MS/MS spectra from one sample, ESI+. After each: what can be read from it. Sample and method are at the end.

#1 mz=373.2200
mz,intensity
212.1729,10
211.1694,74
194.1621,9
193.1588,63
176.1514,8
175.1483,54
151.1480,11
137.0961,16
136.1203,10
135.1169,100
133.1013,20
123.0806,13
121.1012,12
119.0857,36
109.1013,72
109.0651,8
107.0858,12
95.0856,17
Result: C19H33O7+; most likely C19H32O7 as [M+H]+. No structure assigned. Likely class: Fatty Acyls. It comes off at 138 s.
Candidates for C19H32O7 [M+H]+, with the chance of each: CC1=CC(=O)CC(C)(C)C1CCC(C)OC1OC(CO)C(O)C(O)C1O (0.12) | not listed (0.88)
Annotated peaks: 95.0856: C7H11+ | 107.0858: C8H11+ | 109.0651: C7H9O+ | 109.1013: C8H13+ | 119.0857: C9H11+ | 121.1012: C9H13+ | 123.0806: C8H11O+ | 133.1013: C10H13+ | 135.1169: C10H15+ | 137.0961: C9H13O+ | 151.1480: C11H19+ | 175.1483: C13H19+ (loss of C6H14O7) | 193.1588: C13H21O+ (loss of C6H12O6) | 211.1694: C13H23O2+ (loss of C6H10O5)

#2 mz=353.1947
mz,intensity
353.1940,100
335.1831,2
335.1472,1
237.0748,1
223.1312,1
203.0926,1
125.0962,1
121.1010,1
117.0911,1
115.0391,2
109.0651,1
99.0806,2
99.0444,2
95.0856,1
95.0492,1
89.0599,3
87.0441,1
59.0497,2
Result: Best ion formula, uncertain: C17H30NaO6+. It comes off at 134 s.
Annotated peaks: 59.0497: C3H7O+ | 87.0441: C4H7O2+ | 89.0599: C4H9O2+ | 95.0492: C6H7O+ | 95.0856: C7H11+ | 99.0444: C5H7O2+ | 99.0806: C6H11O+ | 109.0651: C7H9O+ | 115.0391: C5H7O3+ | 117.0911: C6H13O2+ | 121.1010: C9H13+ | 125.0962: C8H13O+ | 203.0926: C9H15O5+ (loss of C8H15NaO) | 223.1312: C11H20NaO3+ (loss of C6H10O3) | 237.0748: C10H14NaO5+ (loss of C7H16O) | 335.1831: C17H28NaO5+ (loss of H2O) | 353.1940: C17H30NaO6+ precursor

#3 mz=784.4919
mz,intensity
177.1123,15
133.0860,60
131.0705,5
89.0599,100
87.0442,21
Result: Likely HO-PEG17-OH, OCCOCCOCCOCCOCCOCCOCCOCCOCCOCCOCCOCCOCCOCCOCCOCCOCCO (C34H70O18, [M+NH4]+). Likely class: Organooxygen compounds. It comes off at 137 s.
Candidates for C34H70O18 [M+NH4]+, with the chance of each: HO-PEG17-OH, OCCOCCOCCOCCOCCOCCOCCOCCOCCOCCOCCOCCOCCOCCOCCOCCOCCO (0.87) | not listed (0.13)
Annotated peaks: 87.0442: C4H7O2+ | 89.0599: C4H9O2+ from *CCOCCO | 131.0705: C6H11O3+ | 133.0860: C6H13O3+ from *CCOCCOCCO | 177.1123: C8H17O4+ from *CCOCCOCCOCCO

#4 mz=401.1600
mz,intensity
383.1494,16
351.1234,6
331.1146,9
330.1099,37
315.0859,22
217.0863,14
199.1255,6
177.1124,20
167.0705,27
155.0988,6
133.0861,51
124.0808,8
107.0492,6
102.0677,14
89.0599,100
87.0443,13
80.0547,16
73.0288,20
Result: Probably not a sample metabolite as such: calcium adduct ion, CaC16H29N2O7+. It comes off at 134 s.

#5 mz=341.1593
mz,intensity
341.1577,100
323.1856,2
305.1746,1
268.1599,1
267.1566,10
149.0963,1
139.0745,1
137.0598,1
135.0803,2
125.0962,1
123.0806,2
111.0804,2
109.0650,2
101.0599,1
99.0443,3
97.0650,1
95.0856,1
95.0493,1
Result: Best ion formula, uncertain: C15H26NaO7+. It comes off at 136 s.
Annotated peaks: 95.0493: C6H7O+ | 95.0856: C7H11+ | 97.0650: C6H9O+ | 99.0443: C5H7O2+ | 101.0599: C5H9O2+ | 109.0650: C7H9O+ | 111.0804: C7H11O+ | 123.0806: C8H11O+ | 125.0962: C8H13O+ | 135.0803: C9H11O+ | 137.0598: C8H9O2+ | 139.0745: C8H11O2+ | 149.0963: C10H13O+ (loss of C5H13NaO6) | 267.1566: C13H24NaO4+ (loss of C2H2O3) | 341.1577: C15H26NaO7+ precursor

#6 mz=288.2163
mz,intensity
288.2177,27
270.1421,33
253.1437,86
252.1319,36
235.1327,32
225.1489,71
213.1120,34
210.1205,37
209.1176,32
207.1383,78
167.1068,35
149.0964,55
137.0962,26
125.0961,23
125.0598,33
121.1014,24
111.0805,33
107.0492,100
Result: Best ion formula, uncertain: C15H30NO4+. This scan alone may not settle the call. It comes off at 138 s.
Annotated peaks: 107.0492: C7H7O+ (loss of C8H23NO3) | 111.0805: C7H11O+ (loss of C8H19NO3) | 121.1014: C9H13+ (loss of C6H17NO4) | 125.0598: C7H9O2+ (loss of C8H21NO2) | 125.0961: C8H13O+ (loss of C7H17NO3) | 137.0962: C9H13O+ (loss of C6H17NO3) | 149.0964: C10H13O+ (loss of C5H17NO3) | 207.1383: C13H19O2+ (loss of C2H11NO2) | 225.1489: C13H21O3+ (loss of C2H9NO) | 288.2177: C15H30NO4+ precursor

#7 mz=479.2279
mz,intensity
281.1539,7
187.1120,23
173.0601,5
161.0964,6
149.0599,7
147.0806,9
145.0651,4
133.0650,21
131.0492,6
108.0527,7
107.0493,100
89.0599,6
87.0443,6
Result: Tentatively OCC1OC(OC(CCc2ccc(O)cc2)CC(O)CCc2ccc(O)cc2)C(O)C(O)C1O or a related isomer (C25H34O9, [M+H]+). It comes off at 139 s.
Candidates for C25H34O9 [M+H]+, with the chance of each: OCC1OC(OC(CCc2ccc(O)cc2)CC(O)CCc2ccc(O)cc2)C(O)C(O)C1O (0.24) | not listed (0.76)
Annotated peaks: 87.0443: C4H7O2+ | 89.0599: C4H9O2+ | 107.0493: C7H7O+ | 131.0492: C9H7O+ | 133.0650: C9H9O+ | 145.0651: C10H9O+ | 147.0806: C10H11O+ | 149.0599: C9H9O2+ | 161.0964: C11H13O+ | 173.0601: C11H9O2+ | 187.1120: C13H15O+ | 281.1539: C19H21O2+ (loss of C6H14O7)

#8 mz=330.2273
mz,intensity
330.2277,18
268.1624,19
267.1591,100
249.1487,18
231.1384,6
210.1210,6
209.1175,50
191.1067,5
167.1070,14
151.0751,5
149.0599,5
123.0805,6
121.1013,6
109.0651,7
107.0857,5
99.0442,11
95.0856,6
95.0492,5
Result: C17H32NO5+; most likely C17H28O5 as [M+NH4]+. No structure assigned. It comes off at 136 s.
Candidates for C17H28O5 [M+NH4]+, with the chance of each: Arteether, CCOC1OC2OC3(C)CCC4C(C)CCC(C1C)C24OO3 (0.23) | not listed (0.77)
Annotated peaks: 95.0492: C6H7O+ | 95.0856: C7H11+ | 99.0442: C5H7O2+ | 107.0857: C8H11+ | 109.0651: C7H9O+ | 121.1013: C9H13+ | 123.0805: C8H11O+ | 149.0599: C9H9O2+ (loss of C8H23NO3) | 151.0751: C9H11O2+ (loss of C8H21NO3) | 167.1070: C10H15O2+ (loss of C7H17NO3) | 231.1384: C15H19O2+ (loss of C2H13NO3) | 249.1487: C15H21O3+ (loss of C2H11NO2) | 267.1591: C15H23O4+ (loss of C2H9NO) | 330.2277: C17H32NO5+ precursor

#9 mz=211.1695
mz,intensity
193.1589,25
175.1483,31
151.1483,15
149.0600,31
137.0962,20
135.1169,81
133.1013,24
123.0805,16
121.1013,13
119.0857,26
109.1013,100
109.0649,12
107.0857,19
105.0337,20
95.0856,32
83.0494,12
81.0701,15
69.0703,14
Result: C13H23O2+; most likely C13H22O2 as [M+H]+. No structure assigned. It comes off at 137 s.
Annotated peaks: 69.0703: C5H9+ (loss of C8H14O2) | 81.0701: C6H9+ (loss of C7H14O2) | 83.0494: C5H7O+ (loss of C8H16O) | 95.0856: C7H11+ (loss of C6H12O2) | 107.0857: C8H11+ (loss of C5H12O2) | 109.0649: C7H9O+ (loss of C6H14O) | 109.1013: C8H13+ (loss of C5H10O2) | 121.1013: C9H13+ (loss of C4H10O2) | 123.0805: C8H11O+ (loss of C5H12O) | 133.1013: C10H13+ (loss of C3H10O2) | 135.1169: C10H15+ (loss of C3H8O2) | 137.0962: C9H13O+ (loss of C4H10O) | 151.1483: C11H19+ (loss of C2H4O2) | 175.1483: C13H19+ (loss of 2 H2O) | 193.1589: C13H21O+ (loss of H2O)

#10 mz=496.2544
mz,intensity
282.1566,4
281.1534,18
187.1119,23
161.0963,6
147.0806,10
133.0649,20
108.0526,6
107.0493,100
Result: Tentatively OCC1OC(OC(CCc2ccc(O)cc2)CC(O)CCc2ccc(O)cc2)C(O)C(O)C1O or a related isomer (C25H34O9, [M+NH4]+). It comes off at 139 s.
Candidates for C25H34O9 [M+NH4]+, with the chance of each: OCC1OC(OC(CCc2ccc(O)cc2)CC(O)CCc2ccc(O)cc2)C(O)C(O)C1O (0.52) | OCC1OC(OC(CCc2ccc(O)cc2)C(O)CCCc2ccc(O)cc2)C(O)C(O)C1O (0.06) | not listed (0.42)
Annotated peaks: 107.0493: C7H7O+ | 133.0649: C9H9O+ | 147.0806: C10H11O+ | 161.0963: C11H13O+ | 187.1119: C13H15O+

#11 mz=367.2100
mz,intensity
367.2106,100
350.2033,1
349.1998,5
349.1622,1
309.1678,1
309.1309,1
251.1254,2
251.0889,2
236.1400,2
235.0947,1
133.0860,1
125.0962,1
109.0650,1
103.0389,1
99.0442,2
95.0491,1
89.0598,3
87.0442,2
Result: Tentatively delta14-9-PhytoF, CCC(O)C=CC(O)C1CC(O)C(CCCCCCCC(=O)O)O1 or a related isomer (C18H32O6, [M+Na]+). This scan alone may not settle the call. It comes off at 134 s.
Candidates for C18H32O6 [M+Na]+, with the chance of each: delta14-9-PhytoF, CCC(O)C=CC(O)C1CC(O)C(CCCCCCCC(=O)O)O1 (0.12) | delta10-13-PhytoF, CCC1OC(C(O)C=CC(O)CCCCCCCC(=O)O)CC1O (0.05) | delta14-10-PhytoF, CCC(O)C=CC1OC(C(O)CCCCCCCC(=O)O)CC1O (0.05) | FA 18:2+4O, CCC(O)C1CC(O)C(C=CC(O)CCCCCCCC(=O)O)O1 (0.05) | CCC(O)C1CC(O)C(CC=CCC(O)CCCCCC(=O)O)O1 (0.04) | not listed (0.69)
Annotated peaks: 87.0442: C4H7O2+ | 89.0598: C4H9O2+ | 95.0491: C6H7O+ | 99.0442: C5H7O2+ | 103.0389: C4H7O3+ | 109.0650: C7H9O+ | 125.0962: C8H13O+ | 133.0860: C6H13O3+ | 235.0947: C11H16NaO4+ (loss of C7H16O2) | 251.0889: C11H16NaO5+ (loss of C7H16O) | 251.1254: C12H20NaO4+ (loss of C6H12O2) | 309.1309: C14H22NaO6+ (loss of C4H10) | 349.1998: C18H30NaO5+ (loss of H2O) | 367.2106: C18H32NaO6+ precursor

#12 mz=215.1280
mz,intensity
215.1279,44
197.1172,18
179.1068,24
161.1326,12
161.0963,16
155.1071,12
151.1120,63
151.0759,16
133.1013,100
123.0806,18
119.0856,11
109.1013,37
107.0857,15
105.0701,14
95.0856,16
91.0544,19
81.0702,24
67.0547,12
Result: A weak lead: FA 11:2;O2, C11H18O4, [M+H]+. It comes off at 137 s.
Annotated peaks: 67.0547: C5H7+ (loss of C6H12O4) | 81.0702: C6H9+ (loss of C5H10O4) | 91.0544: C7H7+ (loss of C4H12O4) | 95.0856: C7H11+ (loss of C4H8O4) | 105.0701: C8H9+ (loss of C3H10O4) | 107.0857: C8H11+ (loss of C3H8O4) | 109.1013: C8H13+ (loss of C3H6O4) | 119.0856: C9H11+ (loss of C2H8O4) | 123.0806: C8H11O+ (loss of C3H8O3) | 133.1013: C10H13+ (loss of CH6O4) | 151.0759: C9H11O2+ (loss of C2H8O2) | 151.1120: C10H15O+ (loss of CH2O2 + H2O) | 155.1071: C9H15O2+ (loss of C2H4O2) | 161.0963: C11H13O+ (loss of 3 H2O) | 179.1068: C11H15O2+ (loss of 2 H2O) | 197.1172: C11H17O3+ (loss of H2O) | 215.1279: C11H19O4+ precursor

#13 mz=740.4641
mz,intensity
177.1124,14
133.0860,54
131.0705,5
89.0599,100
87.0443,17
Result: Likely HO-PEG16-OH, OCCOCCOCCOCCOCCOCCOCCOCCOCCOCCOCCOCCOCCOCCOCCOCCO (C32H66O17, [M+NH4]+). Likely class: Organooxygen compounds. It comes off at 135 s.
Candidates for C32H66O17 [M+NH4]+, with the chance of each: HO-PEG16-OH, OCCOCCOCCOCCOCCOCCOCCOCCOCCOCCOCCOCCOCCOCCOCCOCCO (0.84) | not listed (0.16)
Annotated peaks: 87.0443: C4H7O2+ | 89.0599: C4H9O2+ from *CCOCCO | 131.0705: C6H11O3+ | 133.0860: C6H13O3+ from *CCOCCOCCO | 177.1124: C8H17O4+ from *CCOCCOCCOCCO

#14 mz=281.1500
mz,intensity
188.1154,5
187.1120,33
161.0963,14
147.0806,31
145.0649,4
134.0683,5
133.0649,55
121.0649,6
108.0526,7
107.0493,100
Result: Tentative formulas, best first: C14H21N2O4+ (score 0.74, explains 100%). If right, neutral C14H20N2O4, [M+H]+. If C14H21N2O4+: fragment formulas: 187.1120 C13H15O+, 161.0963 C11H13O+, 147.0806 C10H11O+, 145.0649 C10H9O+, 133.0649 C9H9O+, 121.0649 C8H9O+, 107.0493 C7H7O+. It comes off at 139 s.

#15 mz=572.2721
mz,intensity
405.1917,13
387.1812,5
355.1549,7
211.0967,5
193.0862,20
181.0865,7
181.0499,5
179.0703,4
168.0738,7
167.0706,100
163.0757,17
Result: Tentatively Ssioriside, COc1cc(CC(CO)C(COC2OCC(O)C(O)C2O)Cc2cc(OC)c(O)c(OC)c2)cc(OC)c1O or a related isomer (C27H38O12, [M+NH4]+). Likely class: Lignan glycosides. It comes off at 134 s.
Candidates for C27H38O12 [M+NH4]+, with the chance of each: Ssioriside, COc1cc(CC(CO)C(COC2OCC(O)C(O)C2O)Cc2cc(OC)c(O)c(OC)c2)cc(OC)c1O (0.69) | not listed (0.31)
Annotated peaks: 163.0757: C10H11O2+ | 167.0706: C9H11O3+ | 179.0703: C10H11O3+ | 181.0499: C9H9O4+ | 181.0865: C10H13O3+ | 193.0862: C11H13O3+ | 211.0967: C11H15O4+ | 405.1917: C22H29O7+ (loss of C5H13NO5)

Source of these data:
Organism: Homo sapiens
Mass spectrometer: Q Exactive
This injection: material: arm skin swab; time: day 1; method: C18 reverse phase, positive ESI, Q Exactive; extract: ethanol-water (9:1)
Keywords: SEED, untargeted metabolomics, fecal
MassIVE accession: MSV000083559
